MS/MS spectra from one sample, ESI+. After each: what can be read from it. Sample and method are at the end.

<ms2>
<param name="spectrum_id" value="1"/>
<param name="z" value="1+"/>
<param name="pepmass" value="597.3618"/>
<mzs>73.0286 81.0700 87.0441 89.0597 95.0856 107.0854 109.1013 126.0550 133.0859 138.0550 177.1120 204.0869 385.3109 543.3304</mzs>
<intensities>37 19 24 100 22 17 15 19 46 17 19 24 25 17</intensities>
<assignment>"C3H5O2+" "C6H9+" "C4H7O2+" "C4H9O2+" "C7H11+" "C8H11+" "C8H13+" "" "" "" "C8H17O4+" "" "C26H41O2+" "C32H47O7+"</assignment>
</ms2>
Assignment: Best ion formula, uncertain: C32H53O10+. (p = 0.59). Retention 270 s.

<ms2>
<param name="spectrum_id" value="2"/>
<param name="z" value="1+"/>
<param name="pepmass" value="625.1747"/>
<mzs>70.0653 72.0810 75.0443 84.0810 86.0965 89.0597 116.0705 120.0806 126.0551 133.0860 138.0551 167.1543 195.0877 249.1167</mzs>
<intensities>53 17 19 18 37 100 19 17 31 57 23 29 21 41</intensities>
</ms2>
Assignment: Small ions: 167.1543 C10H19N2+, 138.0551 C7H8NO2+, 126.0551 C6H8NO2+, 120.0806 C8H10N+, 116.0705 C5H10NO2+, 89.0597 C4H9O2+, 86.0965 C5H12N+, 84.0810 C5H10N+, 75.0443 C3H7O2+, 72.0810 C4H10N+, 70.0653 C4H8N+. Possible markers: 120.0806 (phenylalanine immonium), 89.0597 (polyethylene glycol unit), 86.0965 (leucine or isoleucine immonium). Retention 164 s.

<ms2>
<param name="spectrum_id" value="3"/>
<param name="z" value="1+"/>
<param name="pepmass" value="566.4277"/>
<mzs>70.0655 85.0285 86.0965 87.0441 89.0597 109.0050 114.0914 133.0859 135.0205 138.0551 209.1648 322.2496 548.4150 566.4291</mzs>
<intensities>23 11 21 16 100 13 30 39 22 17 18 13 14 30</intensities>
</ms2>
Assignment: Small ions: 138.0551 C7H8NO2+, 114.0914 C6H12NO+, 89.0597 C4H9O2+, 87.0441 C4H7O2+, 86.0965 C5H12N+, 85.0285 C4H5O2+, 70.0655 C4H8N+. Possible markers: 89.0597 (polyethylene glycol unit), 86.0965 (leucine or isoleucine immonium), 70.0655 (proline immonium). Retention 194 s.

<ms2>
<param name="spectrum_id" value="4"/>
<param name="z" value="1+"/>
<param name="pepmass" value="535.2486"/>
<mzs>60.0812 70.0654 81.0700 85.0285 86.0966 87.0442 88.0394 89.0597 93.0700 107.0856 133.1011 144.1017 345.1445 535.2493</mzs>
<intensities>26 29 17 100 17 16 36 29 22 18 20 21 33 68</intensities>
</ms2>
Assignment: Candidate ion formulas, none certain: C23H39N2O12+ (94% of fragment height). Assuming C23H39N2O12+: main product ions: 144.1017 C7H14NO2+, 107.0856 C8H11+, 93.0700 C7H9+, 89.0597 C4H9O2+, 88.0394 C3H6NO2+, 87.0442 C4H7O2+, 86.0966 C5H12N+, 85.0285 C4H5O2+, 81.0700 C6H9+, 70.0654 C4H8N+, 60.0812 C3H10N+. Retention 207 s.

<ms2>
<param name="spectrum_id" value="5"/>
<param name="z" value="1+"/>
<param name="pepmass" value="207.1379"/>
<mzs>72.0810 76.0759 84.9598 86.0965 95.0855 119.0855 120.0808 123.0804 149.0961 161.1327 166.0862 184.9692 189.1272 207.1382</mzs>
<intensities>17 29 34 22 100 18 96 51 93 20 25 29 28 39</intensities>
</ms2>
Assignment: Mass differences fit H2O to 189.1272, CH2O2 to 161.1327. Small ions: 161.1327 C12H17+, 149.0961 C10H13O+, 123.0804 C8H11O+, 119.0855 C9H11+, 95.0855 C7H11+, 86.0965 C5H12N+, 72.0810 C4H10N+. Possible markers: 86.0965 (leucine or isoleucine immonium). Retention 149 s.

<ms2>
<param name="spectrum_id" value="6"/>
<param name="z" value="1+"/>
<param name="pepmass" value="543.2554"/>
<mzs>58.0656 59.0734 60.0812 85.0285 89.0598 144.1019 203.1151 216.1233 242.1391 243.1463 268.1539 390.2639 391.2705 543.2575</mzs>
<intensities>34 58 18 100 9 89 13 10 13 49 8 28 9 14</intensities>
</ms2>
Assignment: Small ions: 144.1019 C7H14NO2+, 89.0598 C4H9O2+, 85.0285 C4H5O2+, 60.0812 C3H10N+, 58.0656 C3H8N+. Possible markers: 85.0285 (the acylcarnitine marker). Candidate ion formulas, none certain: C25H39N2O11+ (100% of fragment height). Retention 287 s.

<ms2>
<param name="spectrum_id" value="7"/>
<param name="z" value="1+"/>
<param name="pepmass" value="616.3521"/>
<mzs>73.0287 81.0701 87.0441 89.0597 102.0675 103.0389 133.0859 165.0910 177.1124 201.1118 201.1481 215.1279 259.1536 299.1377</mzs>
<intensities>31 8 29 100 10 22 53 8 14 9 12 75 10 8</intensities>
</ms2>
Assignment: Small ions: 103.0389 C4H7O3+, 89.0597 C4H9O2+, 87.0441 C4H7O2+, 81.0701 C6H9+, 73.0287 C3H5O2+. Possible markers: 89.0597 (polyethylene glycol unit). Candidate ion formulas, none certain: C27H54NO14+ (90% of fragment height). Retention 248 s.

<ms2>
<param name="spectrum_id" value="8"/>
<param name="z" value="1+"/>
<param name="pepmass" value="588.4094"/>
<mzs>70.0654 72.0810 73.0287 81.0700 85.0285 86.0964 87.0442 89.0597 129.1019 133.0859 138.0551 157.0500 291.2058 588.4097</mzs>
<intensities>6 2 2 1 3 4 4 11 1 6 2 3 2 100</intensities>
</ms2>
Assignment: Small ions: 138.0551 C7H8NO2+, 89.0597 C4H9O2+, 87.0442 C4H7O2+, 86.0964 C5H12N+, 85.0285 C4H5O2+, 81.0700 C6H9+, 73.0287 C3H5O2+, 72.0810 C4H10N+, 70.0654 C4H8N+. Possible markers: 89.0597 (polyethylene glycol unit), 86.0964 (leucine or isoleucine immonium), 70.0654 (proline immonium). Retention 194 s.

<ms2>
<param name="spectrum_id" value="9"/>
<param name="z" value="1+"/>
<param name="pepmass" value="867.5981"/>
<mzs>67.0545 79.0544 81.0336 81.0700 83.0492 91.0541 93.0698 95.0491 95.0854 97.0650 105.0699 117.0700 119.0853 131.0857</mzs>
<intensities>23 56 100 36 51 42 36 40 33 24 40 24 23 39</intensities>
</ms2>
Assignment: Small ions: 131.0857 C10H11+, 119.0853 C9H11+, 117.0700 C9H9+, 105.0699 C8H9+, 97.0650 C6H9O+, 95.0854 C7H11+, 95.0491 C6H7O+, 93.0698 C7H9+, 91.0541 C7H7+, 83.0492 C5H7O+, 81.0700 C6H9+, 81.0336 C5H5O+, 79.0544 C6H7+, 67.0545 C5H7+. Possible markers: 91.0541 (benzyl or tropylium). Retention 292 s.

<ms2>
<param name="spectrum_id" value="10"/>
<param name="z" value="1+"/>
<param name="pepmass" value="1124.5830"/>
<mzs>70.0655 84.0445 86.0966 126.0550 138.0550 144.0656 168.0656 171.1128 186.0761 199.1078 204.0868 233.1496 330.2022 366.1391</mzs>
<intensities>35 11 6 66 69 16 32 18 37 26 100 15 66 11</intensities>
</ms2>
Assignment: Small ions: 171.1128 C8H15N2O2+, 168.0656 C8H10NO3+, 144.0656 C6H10NO3+, 138.0550 C7H8NO2+, 126.0550 C6H8NO2+, 86.0966 C5H12N+, 84.0445 C4H6NO+, 70.0655 C4H8N+. Possible markers: 70.0655 (proline immonium). Retention 191 s.

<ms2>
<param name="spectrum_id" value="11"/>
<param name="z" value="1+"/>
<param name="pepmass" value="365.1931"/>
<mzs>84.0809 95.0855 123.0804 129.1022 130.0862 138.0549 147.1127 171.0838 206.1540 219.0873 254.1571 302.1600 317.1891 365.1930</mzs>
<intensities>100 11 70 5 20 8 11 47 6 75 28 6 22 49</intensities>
<assignment>"C5H10N+" "C7H11+" "C8H11O+" "C6H13N2O+" "C6H12NO2+" "C7H8NO2+" "C6H15N2O2+" "C9H15OS+" "C13H20NO+" "C10H19OS2+" "C14H24NOS+" "C15H28NOS2+" "C15H29N2O3S+" "C16H33N2O3S2+ (precursor)"</assignment>
</ms2>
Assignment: Ion C16H33N2O3S2+, likely [M+H]+ of C16H32N2O3S2; structure open. Class: Carboxylic acids and derivatives. (p = 0.78). Retention 214 s.
Structure candidates for C16H32N2O3S2 [M+H]+, most likely first: CSCCC(CCCCC(=O)NCCCCC(N)C(=O)O)SC (in silico) 18% | something else 82%

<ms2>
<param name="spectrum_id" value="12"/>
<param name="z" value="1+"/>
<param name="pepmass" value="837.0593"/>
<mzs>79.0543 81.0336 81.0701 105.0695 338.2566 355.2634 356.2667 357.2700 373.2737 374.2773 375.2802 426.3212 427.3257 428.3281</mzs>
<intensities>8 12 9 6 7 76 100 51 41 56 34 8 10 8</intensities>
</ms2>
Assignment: Small ions: 105.0695 C8H9+, 81.0701 C6H9+, 81.0336 C5H5O+, 79.0543 C6H7+. Retention 298 s.

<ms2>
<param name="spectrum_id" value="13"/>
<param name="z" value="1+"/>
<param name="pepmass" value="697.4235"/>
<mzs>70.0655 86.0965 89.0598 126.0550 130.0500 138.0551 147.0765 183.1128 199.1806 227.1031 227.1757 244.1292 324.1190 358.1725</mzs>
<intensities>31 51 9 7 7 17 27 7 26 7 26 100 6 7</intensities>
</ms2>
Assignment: Small ions: 147.0765 C5H11N2O3+, 138.0551 C7H8NO2+, 130.0500 C5H8NO3+, 126.0550 C6H8NO2+, 89.0598 C4H9O2+, 86.0965 C5H12N+, 70.0655 C4H8N+. Possible markers: 86.0965 (leucine or isoleucine immonium), 70.0655 (proline immonium). Retention 173 s.

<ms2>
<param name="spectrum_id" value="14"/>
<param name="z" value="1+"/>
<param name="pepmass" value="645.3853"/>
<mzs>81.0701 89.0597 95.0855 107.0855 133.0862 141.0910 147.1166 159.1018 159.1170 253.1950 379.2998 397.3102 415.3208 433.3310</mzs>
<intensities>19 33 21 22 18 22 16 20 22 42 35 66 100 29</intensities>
<assignment>"C6H9+" "C4H9O2+" "C7H11+" "C8H11+" "" "C8H13O2+" "C11H15+" "C8H15O3+" "C12H15+" "C19H25+" "" "" "C27H43O3+" "C27H45O4+"</assignment>
</ms2>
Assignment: Best ion formula, uncertain: C33H57O12+. (p = 0.59). Retention 253 s.

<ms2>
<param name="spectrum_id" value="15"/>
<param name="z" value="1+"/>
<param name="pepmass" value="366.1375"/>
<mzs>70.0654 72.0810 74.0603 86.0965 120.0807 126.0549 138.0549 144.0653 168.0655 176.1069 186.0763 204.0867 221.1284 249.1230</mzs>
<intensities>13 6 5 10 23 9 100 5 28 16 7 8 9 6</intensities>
<assignment>"C4H8N+" "C4H10N+" "C3H8NO+" "C5H12N+" "C8H10N+" "C6H8NO2+" "C7H8NO2+" "C6H10NO3+" "C8H10NO3+" "C11H14NO+" "C8H12NO4+" "C8H14NO5+" "" ""</assignment>
</ms2>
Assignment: Likely Gal.beta.1-4GlcNAc, CC(=O)NC1C(O)OC(CO)C(OC2OC(CO)C(O)C(O)C2O)C1O or a close isomer (C14H25NO11, [M+H-H2O]+). (p = 0.88). Retention 166 s.
Structure candidates for C14H25NO11 [M+H-H2O]+, most likely first: Gal.beta.1-4GlcNAc, CC(=O)NC1C(O)OC(CO)C(OC2OC(CO)C(O)C(O)C2O)C1O 30% | Glycan Lacto-N-biose, CC(=O)NC1C(O)OC(CO)C(O)C1OC1OC(CO)C(O)C(O)C1O 6% | something else 64%

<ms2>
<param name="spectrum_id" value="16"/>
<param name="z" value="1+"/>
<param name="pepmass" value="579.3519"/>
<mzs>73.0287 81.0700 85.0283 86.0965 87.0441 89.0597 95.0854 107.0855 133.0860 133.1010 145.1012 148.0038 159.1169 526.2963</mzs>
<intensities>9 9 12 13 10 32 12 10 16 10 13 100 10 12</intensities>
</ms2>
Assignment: Small ions: 159.1169 C12H15+, 145.1012 C11H13+, 107.0855 C8H11+, 95.0854 C7H11+, 89.0597 C4H9O2+, 87.0441 C4H7O2+, 86.0965 C5H12N+, 85.0283 C4H5O2+, 81.0700 C6H9+, 73.0287 C3H5O2+. Possible markers: 89.0597 (polyethylene glycol unit). Retention 270 s.

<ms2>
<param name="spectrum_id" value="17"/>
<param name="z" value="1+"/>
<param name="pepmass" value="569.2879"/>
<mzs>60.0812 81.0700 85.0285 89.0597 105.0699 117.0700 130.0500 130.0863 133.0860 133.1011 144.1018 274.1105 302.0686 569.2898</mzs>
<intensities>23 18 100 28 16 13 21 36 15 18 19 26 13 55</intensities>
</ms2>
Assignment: Small ions: 144.1018 C7H14NO2+, 130.0863 C6H12NO2+, 130.0500 C5H8NO3+, 117.0700 C9H9+, 105.0699 C8H9+, 89.0597 C4H9O2+, 85.0285 C4H5O2+, 81.0700 C6H9+, 60.0812 C3H10N+. Possible markers: 89.0597 (polyethylene glycol unit), 85.0285 (the acylcarnitine marker). Retention 250 s.

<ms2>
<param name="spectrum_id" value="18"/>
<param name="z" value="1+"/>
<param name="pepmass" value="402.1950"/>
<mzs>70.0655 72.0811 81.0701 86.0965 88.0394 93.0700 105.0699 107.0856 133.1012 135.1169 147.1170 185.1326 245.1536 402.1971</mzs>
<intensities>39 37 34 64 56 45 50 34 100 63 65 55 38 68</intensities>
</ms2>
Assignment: Candidate ion formulas, none certain: C19H32NO6S+ (100% of fragment height). If right, neutral C19H31NO6S, [M+H]+. Assuming C19H32NO6S+: fragments: 245.1536 C16H21O2+, 185.1326 C14H17+, 147.1170 C11H15+, 135.1169 C10H15+, 107.0856 C8H11+, 105.0699 C8H9+, 93.0700 C7H9+, 88.0394 C3H6NO2+, 86.0965 C5H12N+, 81.0701 C6H9+, 72.0811 C4H10N+, 70.0655 C4H8N+. Retention 181 s.

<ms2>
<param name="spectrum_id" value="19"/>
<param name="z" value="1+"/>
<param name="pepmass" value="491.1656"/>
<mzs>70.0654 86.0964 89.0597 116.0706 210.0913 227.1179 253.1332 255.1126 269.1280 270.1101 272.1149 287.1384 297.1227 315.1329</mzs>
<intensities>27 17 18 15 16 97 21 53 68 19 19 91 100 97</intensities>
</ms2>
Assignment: Mass differences fit C6H8O6 to 315.1329. Candidate ion formulas, none certain: C23H27N2O10+ (100% of fragment height). Assuming C23H27N2O10+: assigned ions: 315.1329 C17H19N2O4+, 297.1227 C17H17N2O3+, 287.1384 C16H19N2O3+, 269.1280 C16H17N2O2+, 255.1126 C15H15N2O2+, 253.1332 C16H17N2O+, 227.1179 C14H15N2O+, 210.0913 C14H12NO+, 116.0706 C5H10NO2+, 89.0597 C4H9O2+, 86.0964 C5H12N+, 70.0654 C4H8N+. Retention 198 s.

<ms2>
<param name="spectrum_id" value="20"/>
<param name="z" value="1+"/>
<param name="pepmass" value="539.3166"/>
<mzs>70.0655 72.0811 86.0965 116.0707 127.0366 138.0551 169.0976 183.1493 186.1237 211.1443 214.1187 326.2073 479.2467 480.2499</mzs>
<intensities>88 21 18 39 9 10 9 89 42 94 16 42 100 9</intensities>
<assignment>"C4H8N+" "C4H10N+" "C5H12N+" "C5H10NO2+" "" "C7H8NO2+" "C8H13N2O2+" "C10H19N2O+" "C8H16N3O2+" "C11H19N2O2+" "C9H16N3O3+" "C16H28N3O4+" "" ""</assignment>
</ms2>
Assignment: Ion C25H43N6O7+, likely [M+H]+ of C25H42N6O7; structure open. Class: Polypeptides. (p = 0.97). Retention 180 s.
Structure candidates for C25H42N6O7 [M+H]+, most likely first: CCC(C)C(NC(=O)C1CCCN1C(=O)C(NC(=O)C(N)CC(N)=O)C(C)C)C(=O)N1CCCC1C(=O)O (in silico) 8% | CC(C)CC(NC(=O)C1CCCN1C(=O)C(NC(=O)C(N)CC(N)=O)C(C)C)C(=O)N1CCCC1C(=O)O (in silico) 5% | something else 87%

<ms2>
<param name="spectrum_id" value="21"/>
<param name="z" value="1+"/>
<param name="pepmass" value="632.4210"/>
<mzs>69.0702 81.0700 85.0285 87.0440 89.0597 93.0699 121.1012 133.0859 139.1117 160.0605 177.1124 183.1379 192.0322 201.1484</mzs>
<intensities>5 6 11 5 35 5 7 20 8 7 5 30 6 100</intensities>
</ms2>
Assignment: Small ions: 139.1117 C9H15O+, 121.1012 C9H13+, 93.0699 C7H9+, 89.0597 C4H9O2+, 87.0440 C4H7O2+, 85.0285 C4H5O2+, 81.0700 C6H9+, 69.0702 C5H9+. Possible markers: 89.0597 (polyethylene glycol unit). Retention 252 s.

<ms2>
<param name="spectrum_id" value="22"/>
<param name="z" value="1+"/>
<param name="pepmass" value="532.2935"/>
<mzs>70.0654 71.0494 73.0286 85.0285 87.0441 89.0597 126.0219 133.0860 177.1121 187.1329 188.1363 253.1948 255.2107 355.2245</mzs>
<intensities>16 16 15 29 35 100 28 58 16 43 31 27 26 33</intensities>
<assignment>"C4H8N+" "C4H7O+" "C3H5O2+" "C4H5O2+" "C4H7O2+" "C4H9O2+" "C2H8NO3S+" "" "C8H17O4+" "C10H19O3+" "" "C19H25+" "C19H27+" ""</assignment>
</ms2>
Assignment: Best ion formula, uncertain: C26H46NO8S+. (p = 0.61). Retention 228 s.
Structure candidates for C26H45NO8S [M+H]+, most likely first: CC(CC(O)C(=O)NCCS(=O)(=O)O)C1CC(O)C2C3C(O)CC4CC(O)CCC4(C)C3CCC12C 19% | CC(CC(O)C(=O)NCCS(=O)(=O)O)C1CCC2C3C(O)CC4CC(O)CCC4(C)C3CC(O)C12C 3% | something else 78%

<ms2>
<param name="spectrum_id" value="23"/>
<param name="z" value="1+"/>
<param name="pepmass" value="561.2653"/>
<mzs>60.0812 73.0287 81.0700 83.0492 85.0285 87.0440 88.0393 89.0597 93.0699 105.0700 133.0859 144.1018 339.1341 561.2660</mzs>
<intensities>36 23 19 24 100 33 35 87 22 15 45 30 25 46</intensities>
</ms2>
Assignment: Small ions: 144.1018 C7H14NO2+, 105.0700 C8H9+, 93.0699 C7H9+, 89.0597 C4H9O2+, 88.0393 C3H6NO2+, 87.0440 C4H7O2+, 85.0285 C4H5O2+, 83.0492 C5H7O+, 81.0700 C6H9+, 73.0287 C3H5O2+, 60.0812 C3H10N+. Possible markers: 89.0597 (polyethylene glycol unit), 85.0285 (the acylcarnitine marker). Candidate ion formulas, none certain: C25H41N2O12+ (95% of fragment height). Retention 231 s.

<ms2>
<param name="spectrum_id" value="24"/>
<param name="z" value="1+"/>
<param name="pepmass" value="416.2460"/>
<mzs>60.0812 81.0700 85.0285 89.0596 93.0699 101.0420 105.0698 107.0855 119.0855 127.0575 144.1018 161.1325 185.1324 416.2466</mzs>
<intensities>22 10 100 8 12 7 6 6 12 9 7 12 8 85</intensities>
<assignment>"C3H10N+" "C6H9+" "C4H5O2+" "" "C7H9+" "C5H9S+" "C8H9+" "C8H11+" "C9H11+" "C7H11S+" "C7H14NO2+" "C12H17+" "C14H17+" "C21H38NO5S+ (precursor)"</assignment>
</ms2>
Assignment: Ion C21H38NO5S+, likely [M+H]+ of C21H37NO5S; structure open. This scan alone may not settle the call. (p = 0.85). Retention 257 s.

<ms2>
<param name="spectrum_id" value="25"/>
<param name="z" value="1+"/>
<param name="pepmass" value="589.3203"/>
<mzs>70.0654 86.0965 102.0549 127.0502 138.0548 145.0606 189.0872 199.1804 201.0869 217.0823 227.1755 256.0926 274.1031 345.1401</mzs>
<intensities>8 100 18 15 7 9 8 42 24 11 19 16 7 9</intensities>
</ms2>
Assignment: Small ions: 145.0606 C5H9N2O3+, 138.0548 C7H8NO2+, 127.0502 C5H7N2O2+, 102.0549 C4H8NO2+, 86.0965 C5H12N+, 70.0654 C4H8N+. Possible markers: 86.0965 (leucine or isoleucine immonium). Retention 140 s.

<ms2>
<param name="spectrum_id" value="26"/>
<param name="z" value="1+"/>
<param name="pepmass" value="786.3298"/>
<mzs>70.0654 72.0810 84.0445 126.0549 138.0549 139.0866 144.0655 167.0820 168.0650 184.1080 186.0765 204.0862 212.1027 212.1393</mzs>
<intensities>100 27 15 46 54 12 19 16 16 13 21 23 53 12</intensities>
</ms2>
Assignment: Small ions: 144.0655 C6H10NO3+, 139.0866 C7H11N2O+, 138.0549 C7H8NO2+, 126.0549 C6H8NO2+, 84.0445 C4H6NO+, 72.0810 C4H10N+, 70.0654 C4H8N+. Possible markers: 70.0654 (proline immonium). Retention 142 s.

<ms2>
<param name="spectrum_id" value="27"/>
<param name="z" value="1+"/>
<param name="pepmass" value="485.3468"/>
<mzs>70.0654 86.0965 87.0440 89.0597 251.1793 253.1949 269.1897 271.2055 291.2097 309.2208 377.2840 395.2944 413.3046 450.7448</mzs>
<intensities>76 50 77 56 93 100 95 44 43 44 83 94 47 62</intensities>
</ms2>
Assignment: Small ions: 89.0597 C4H9O2+, 87.0440 C4H7O2+, 86.0965 C5H12N+, 70.0654 C4H8N+. Possible markers: 89.0597 (polyethylene glycol unit), 86.0965 (leucine or isoleucine immonium), 70.0654 (proline immonium). Retention 206 s.

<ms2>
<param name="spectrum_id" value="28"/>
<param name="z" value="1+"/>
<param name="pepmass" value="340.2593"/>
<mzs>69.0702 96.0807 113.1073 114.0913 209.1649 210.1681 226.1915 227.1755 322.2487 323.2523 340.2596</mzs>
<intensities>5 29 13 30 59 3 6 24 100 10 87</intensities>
<assignment>"C5H9+" "C6H10N+" "C6H13N2+" "C6H12NO+" "C12H21N2O+" "" "C12H24N3O+" "C12H23N2O2+" "C18H32N3O2+" "" "C18H34N3O3+ (precursor)"</assignment>
</ms2>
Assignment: [M+H]+ of C18H33N3O3, probably O=C1CCCCCNC(=O)CCCCCNC(=O)CCCCCN1. Class: Lactams. (p = 0.75). Retention 144 s.
Structure candidates for C18H33N3O3 [M+H]+, most likely first: O=C1CCCCCNC(=O)CCCCCNC(=O)CCCCCN1 75% | something else 25%

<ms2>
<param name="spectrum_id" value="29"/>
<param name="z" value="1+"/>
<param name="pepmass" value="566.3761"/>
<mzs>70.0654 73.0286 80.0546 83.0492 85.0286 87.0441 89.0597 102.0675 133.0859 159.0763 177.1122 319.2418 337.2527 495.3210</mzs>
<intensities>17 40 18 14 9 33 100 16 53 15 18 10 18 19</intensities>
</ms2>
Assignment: Small ions: 159.0763 C6H11N2O3+, 89.0597 C4H9O2+, 87.0441 C4H7O2+, 85.0286 C4H5O2+, 83.0492 C5H7O+, 73.0286 C3H5O2+, 70.0654 C4H8N+. Possible markers: 89.0597 (polyethylene glycol unit), 70.0654 (proline immonium). Retention 258 s.

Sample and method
Organism or sample type: Homo sapiens
Acquired on: Q Exactive
Study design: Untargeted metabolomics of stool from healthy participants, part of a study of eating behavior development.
Method: C18 RP-UHPLC, Q Exactive, positive mode
Clinical group: healthy
Extract: ethanol-water (9:1)
Material: stool
Study: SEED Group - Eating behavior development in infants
